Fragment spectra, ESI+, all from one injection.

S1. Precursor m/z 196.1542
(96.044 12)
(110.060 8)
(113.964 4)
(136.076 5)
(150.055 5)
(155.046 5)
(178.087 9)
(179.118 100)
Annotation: No confident match or formula. It comes off at 6.9 min.

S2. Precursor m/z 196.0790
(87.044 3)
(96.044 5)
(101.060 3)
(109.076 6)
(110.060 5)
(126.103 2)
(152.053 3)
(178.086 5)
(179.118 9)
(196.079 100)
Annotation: By mass alone: 110.060 C6H8NO+, 96.044 C5H6NO+. It comes off at 7.1 min.

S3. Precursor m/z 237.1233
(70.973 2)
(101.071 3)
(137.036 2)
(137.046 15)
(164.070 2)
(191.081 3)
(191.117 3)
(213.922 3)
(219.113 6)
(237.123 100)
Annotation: Tentative composition C12H17N2O3+. It comes off at 7.0 min.

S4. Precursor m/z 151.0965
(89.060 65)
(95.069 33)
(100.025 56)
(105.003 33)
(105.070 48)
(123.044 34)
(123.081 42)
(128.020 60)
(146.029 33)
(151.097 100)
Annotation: Tentatively Triethylene glycol, OCCOCCOCCO (C6H14O4, [M+H]+). It comes off at 6.9 min.

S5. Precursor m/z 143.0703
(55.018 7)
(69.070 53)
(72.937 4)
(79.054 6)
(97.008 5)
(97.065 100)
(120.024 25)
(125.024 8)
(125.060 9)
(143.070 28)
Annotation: C7H11O3+; most likely C7H10O3 as [M+H]+. No structure assigned. It comes off at 6.9 min.

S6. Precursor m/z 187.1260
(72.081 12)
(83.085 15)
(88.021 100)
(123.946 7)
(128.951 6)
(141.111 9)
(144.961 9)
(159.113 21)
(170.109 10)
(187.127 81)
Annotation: Tentatively 3-cyclohexyl-1,1-dimethylthiourea, CN(C)C(=S)NC1CCCCC1 (C9H18N2S, [M+H]+). A better scan would help confirm this. It comes off at 7.2 min.
Chance of each structure for C9H18N2S [M+H]+: 3-cyclohexyl-1,1-dimethylthiourea, CN(C)C(=S)NC1CCCCC1, p=0.53; not listed, p=0.47

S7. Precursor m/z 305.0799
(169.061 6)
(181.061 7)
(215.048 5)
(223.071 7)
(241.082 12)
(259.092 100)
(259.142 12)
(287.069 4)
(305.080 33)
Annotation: Tentative composition C11H17N2O6S+. This ion alone may not settle the call. It comes off at 7.1 min.

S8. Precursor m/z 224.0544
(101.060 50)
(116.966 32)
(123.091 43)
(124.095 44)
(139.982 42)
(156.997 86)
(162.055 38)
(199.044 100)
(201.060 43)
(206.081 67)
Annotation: By mass alone: 101.060 C5H9O2+. It comes off at 7.2 min.

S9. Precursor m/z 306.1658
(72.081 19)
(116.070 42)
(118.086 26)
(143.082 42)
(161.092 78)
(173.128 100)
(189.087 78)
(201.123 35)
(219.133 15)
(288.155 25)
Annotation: Tentatively Ser-Thr-Val, CC(C)C(NC(=O)C(NC(=O)C(N)CO)C(C)O)C(=O)O or a related isomer (C12H23N3O6, [M+H]+). It comes off at 6.9 min.
Chance of each structure for C12H23N3O6 [M+H]+: Ser-Thr-Val, CC(C)C(NC(=O)C(NC(=O)C(N)CO)C(C)O)C(=O)O, p=0.36; not listed, p=0.64

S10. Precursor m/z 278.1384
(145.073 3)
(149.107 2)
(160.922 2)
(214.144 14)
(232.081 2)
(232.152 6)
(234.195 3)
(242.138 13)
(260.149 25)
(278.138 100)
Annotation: Tentative composition C15H20NO4+. This ion alone may not settle the call. It comes off at 7.3 min.

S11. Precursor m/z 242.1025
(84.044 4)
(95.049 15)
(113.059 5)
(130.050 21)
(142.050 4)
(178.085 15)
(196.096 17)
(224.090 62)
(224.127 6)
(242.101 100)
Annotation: Tentative composition C11H16NO5+. It comes off at 7.0 min.

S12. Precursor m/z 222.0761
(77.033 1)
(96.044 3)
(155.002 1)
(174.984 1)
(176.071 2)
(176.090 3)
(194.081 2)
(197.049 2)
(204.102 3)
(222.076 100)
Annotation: Tentative composition C11H12NO4+. This ion alone may not settle the call. It comes off at 7.4 min.

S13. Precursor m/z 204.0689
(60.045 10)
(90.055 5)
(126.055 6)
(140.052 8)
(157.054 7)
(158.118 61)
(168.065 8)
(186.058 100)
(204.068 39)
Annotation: Tentatively N-Acetyl-S- (3-hydroxypropyl)-cysteine, CC(=O)NC(CSCCCO)C(=O)O (C8H15NO4S, [M+H-H2O]+). A better scan would help confirm this. It comes off at 7.3 min.
Chance of each structure for C8H15NO4S [M+H-H2O]+: N-Acetyl-S- (3-hydroxypropyl)-cysteine, CC(=O)NC(CSCCCO)C(=O)O, p=0.53; not listed, p=0.47

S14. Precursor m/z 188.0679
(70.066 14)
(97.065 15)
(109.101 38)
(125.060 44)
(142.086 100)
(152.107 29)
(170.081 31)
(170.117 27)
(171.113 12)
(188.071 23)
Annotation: The ion is C9H11NNaO2+. This ion alone may not settle the call. It comes off at 7.4 min.

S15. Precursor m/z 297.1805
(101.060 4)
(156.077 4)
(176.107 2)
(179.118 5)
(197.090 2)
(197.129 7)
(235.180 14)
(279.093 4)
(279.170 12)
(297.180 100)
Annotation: Tentative composition C15H25N2O4+. It comes off at 7.0 min.

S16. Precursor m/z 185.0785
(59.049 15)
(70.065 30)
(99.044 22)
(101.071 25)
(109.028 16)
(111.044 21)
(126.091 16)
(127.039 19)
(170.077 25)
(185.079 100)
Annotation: By mass alone: 127.039 C6H7O3+, 111.044 C6H7O2+, 109.028 C6H5O2+. It comes off at 7.2 min.

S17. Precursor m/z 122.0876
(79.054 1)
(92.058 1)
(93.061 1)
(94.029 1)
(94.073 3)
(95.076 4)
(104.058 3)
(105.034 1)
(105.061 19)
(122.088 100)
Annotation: Neutral losses: NH3 to 105.061, HCN to 95.076. It comes off at 7.3 min.

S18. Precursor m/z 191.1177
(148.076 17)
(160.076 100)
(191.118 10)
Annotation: [M+H]+ of C11H14N2O, probably N-Methylserotonin, CNCCc1c[nH]c2ccc(O)cc12. Class: Indoles and derivatives. It comes off at 7.2 min.
Chance of each structure for C11H14N2O [M+H]+: N-Methylserotonin, CNCCc1c[nH]c2ccc(O)cc12, p=0.77; not listed, p=0.23

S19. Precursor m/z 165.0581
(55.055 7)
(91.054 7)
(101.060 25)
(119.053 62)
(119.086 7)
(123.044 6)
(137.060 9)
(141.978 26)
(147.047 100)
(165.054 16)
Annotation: Tentative composition C6H13O3S+. It comes off at 7.2 min.

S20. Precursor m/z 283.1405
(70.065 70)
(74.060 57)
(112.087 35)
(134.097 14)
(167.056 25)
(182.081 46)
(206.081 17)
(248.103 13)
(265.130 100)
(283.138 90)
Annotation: Tentative formulas, best first: C12H19N4O4+ (100% of fragment height). Top candidate: [M+H]+ of C12H18N4O4. Neutral losses: H2O to 265.130, H2O + NH3 to 248.103. By mass alone: 112.087 C5H10N3+, 74.060 C3H8NO+, 70.065 C4H8N+. Commonly read as 70.065 (proline immonium), though other structures fit. It comes off at 7.0 min.

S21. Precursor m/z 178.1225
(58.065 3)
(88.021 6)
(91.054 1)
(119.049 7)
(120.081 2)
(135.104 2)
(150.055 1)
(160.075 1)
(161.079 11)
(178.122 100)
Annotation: The ion is C11H16NO+. It comes off at 7.2 min.

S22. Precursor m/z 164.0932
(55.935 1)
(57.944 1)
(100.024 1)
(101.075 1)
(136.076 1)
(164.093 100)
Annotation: Tentative composition C7H10N5+. It comes off at 7.1 min.

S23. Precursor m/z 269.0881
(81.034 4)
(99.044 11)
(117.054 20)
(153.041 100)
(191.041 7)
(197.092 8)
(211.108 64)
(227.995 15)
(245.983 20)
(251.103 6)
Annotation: C10H13N4O5+; most likely C10H12N4O5 as [M+H]+. No structure assigned. A better scan would help confirm this. It comes off at 7.0 min.
Chance of each structure for C10H12N4O5 [M+H]+: Allopurinol riboside, OCC1OC(n2ncc3c(O)ncnc32)C(O)C1O, p=0.31; Inosine, O=c1nc[nH]c2c1ncn2C1OC(CO)C(O)C1O, p=0.09; not listed, p=0.60

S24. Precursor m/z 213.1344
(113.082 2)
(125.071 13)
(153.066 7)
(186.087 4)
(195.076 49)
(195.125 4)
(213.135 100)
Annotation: The ion is C9H17N4O2+. This ion alone may not settle the call. It comes off at 7.0 min.

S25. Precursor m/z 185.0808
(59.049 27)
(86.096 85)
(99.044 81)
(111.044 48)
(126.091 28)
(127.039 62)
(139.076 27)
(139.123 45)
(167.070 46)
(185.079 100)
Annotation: Neutral losses: H2O to 167.070, CH2O2 to 139.076. By mass alone: 127.039 C6H7O3+, 111.044 C6H7O2+, 99.044 C5H7O2+. It comes off at 7.3 min.

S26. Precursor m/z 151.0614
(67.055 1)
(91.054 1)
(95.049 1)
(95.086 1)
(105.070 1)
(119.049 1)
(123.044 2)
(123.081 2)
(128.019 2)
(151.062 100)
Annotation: Tentative composition C6H7N4O+. This spectrum alone may not be enough to confirm it. It comes off at 7.0 min.

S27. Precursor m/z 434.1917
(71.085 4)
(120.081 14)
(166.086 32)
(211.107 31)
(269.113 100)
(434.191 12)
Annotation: Tentative composition C21H28N3O7+. It comes off at 7.4 min.

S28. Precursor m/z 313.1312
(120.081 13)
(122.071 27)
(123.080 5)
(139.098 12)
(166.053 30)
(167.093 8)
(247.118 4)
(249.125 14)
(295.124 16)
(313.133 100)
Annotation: By mass alone: 139.098 C6H11N4+, 122.071 C6H8N3+, 120.081 C8H10N+. Commonly read as 120.081 (phenylalanine immonium), though other structures fit. It comes off at 7.3 min.

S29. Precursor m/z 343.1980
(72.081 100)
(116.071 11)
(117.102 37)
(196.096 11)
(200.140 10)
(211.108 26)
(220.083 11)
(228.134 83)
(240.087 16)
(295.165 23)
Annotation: Tentatively Val-Gln-Pro, CC(C)C(N)C(=O)NC(CCC(N)=O)C(=O)N1CCCC1C(=O)O or a related isomer (C15H26N4O5, [M+H]+). Class: Carboxylic acids and derivatives. It comes off at 7.3 min.
Chance of each structure for C15H26N4O5 [M+H]+: Val-Gln-Pro, CC(C)C(N)C(=O)NC(CCC(N)=O)C(=O)N1CCCC1C(=O)O, p=0.51; not listed, p=0.49

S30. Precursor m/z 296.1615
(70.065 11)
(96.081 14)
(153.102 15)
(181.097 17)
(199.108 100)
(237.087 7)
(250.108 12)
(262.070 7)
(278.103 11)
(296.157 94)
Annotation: By mass alone: 153.102 C8H13N2O+, 96.081 C6H10N+, 70.065 C4H8N+. It comes off at 6.9 min.

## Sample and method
Sample origin: Homo sapiens
Treatment: omnivore diet
Extract: lyophilized
Material: stool
Method: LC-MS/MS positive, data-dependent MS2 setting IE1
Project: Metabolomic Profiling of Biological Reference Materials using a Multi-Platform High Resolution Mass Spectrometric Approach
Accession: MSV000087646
